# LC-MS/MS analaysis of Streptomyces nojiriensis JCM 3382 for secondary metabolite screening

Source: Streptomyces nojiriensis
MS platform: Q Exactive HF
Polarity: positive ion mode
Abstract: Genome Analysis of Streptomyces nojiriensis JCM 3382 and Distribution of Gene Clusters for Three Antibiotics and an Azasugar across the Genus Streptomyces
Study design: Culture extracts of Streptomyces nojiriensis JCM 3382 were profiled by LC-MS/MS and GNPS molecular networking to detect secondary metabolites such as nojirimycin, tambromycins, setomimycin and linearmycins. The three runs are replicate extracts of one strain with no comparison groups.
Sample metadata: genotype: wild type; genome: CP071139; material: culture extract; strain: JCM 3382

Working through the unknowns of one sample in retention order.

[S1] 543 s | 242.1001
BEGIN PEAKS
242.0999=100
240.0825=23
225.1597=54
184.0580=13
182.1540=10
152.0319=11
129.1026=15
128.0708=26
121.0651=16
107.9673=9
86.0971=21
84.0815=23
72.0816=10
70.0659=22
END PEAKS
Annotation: Small ions: 128.0708 C6H10NO2+, 86.0971 C5H12N+, 84.0815 C5H10N+. Often a marker: 86.0971 (leucine or isoleucine immonium), 84.0815 (lysine or pipecolate immonium); isomers are possible.

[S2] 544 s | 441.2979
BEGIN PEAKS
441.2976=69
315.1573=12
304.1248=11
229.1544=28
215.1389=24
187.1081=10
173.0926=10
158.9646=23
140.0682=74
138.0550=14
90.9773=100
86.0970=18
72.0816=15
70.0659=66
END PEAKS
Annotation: Small ions: 173.0926 C7H13N2O3+, 138.0550 C7H8NO2+, 86.0970 C5H12N+. Often a marker: 86.0970 (leucine or isoleucine immonium); isomers are possible.

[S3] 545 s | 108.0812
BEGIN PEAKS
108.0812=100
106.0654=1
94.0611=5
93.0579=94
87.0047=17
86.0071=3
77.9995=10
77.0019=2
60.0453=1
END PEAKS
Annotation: [M+H]+ of C7H9N; probably N-Methylaniline, CNc1ccccc1 or a near isomer. Class: Organonitrogen compounds.
Candidates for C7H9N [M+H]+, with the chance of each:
46% N-Methylaniline, CNc1ccccc1
54% not listed
Peaks:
108.0812: C7H10N+ precursor
93.0579: C6H7N+•

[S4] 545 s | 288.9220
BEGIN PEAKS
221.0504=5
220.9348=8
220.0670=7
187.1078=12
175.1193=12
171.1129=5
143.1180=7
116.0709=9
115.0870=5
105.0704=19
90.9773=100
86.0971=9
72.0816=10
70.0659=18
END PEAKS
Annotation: Small ions: 86.0971 C5H12N+.

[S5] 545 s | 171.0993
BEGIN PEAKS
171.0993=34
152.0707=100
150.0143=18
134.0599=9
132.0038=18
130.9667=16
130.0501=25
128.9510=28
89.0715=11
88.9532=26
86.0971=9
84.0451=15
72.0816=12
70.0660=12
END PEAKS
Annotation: Not annotated.

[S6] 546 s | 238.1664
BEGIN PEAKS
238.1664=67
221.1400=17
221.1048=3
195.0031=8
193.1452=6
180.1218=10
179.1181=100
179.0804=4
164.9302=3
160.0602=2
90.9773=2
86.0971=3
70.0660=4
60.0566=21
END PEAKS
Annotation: Tentatively Argvalin, CC(C)c1ncc(CCCN=C(N)N)[nH]c1=O or a related isomer (C11H19N5O, [M+H]+). Class: Diazines.
Candidates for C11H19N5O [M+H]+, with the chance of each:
39% Argvalin, CC(C)c1ncc(CCCN=C(N)N)[nH]c1=O
61% not listed
Peaks:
238.1664: C11H20N5O+ precursor
193.1452: C10H17N4+ (CH3NO lost)
179.1181: C10H15N2O+ (CH5N3 lost)
70.0660: C4H8N+ (C7H12N4O lost)

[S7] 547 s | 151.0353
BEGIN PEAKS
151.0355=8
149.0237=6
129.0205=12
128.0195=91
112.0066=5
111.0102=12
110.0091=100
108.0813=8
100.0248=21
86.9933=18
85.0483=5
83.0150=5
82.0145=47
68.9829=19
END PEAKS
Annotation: Probably not a sample metabolite as such: magnesium adduct ion, MgC5H7N2O2+.

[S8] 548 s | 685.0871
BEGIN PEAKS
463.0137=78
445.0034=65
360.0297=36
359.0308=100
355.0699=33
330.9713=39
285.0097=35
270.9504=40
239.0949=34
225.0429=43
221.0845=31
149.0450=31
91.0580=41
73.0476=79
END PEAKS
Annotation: Likely siloxane background ion.
